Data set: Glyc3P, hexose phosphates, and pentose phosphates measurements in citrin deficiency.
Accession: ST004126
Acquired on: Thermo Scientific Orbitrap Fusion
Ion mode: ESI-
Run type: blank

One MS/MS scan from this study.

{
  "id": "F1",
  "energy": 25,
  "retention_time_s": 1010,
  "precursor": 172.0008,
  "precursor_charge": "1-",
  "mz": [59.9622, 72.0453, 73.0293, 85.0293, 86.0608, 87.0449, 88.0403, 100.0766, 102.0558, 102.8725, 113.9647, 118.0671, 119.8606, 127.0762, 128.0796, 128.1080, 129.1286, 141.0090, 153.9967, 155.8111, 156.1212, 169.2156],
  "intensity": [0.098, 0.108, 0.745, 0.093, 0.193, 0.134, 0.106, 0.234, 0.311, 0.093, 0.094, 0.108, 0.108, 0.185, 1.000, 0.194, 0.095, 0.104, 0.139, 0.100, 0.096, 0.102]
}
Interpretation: Not annotated.
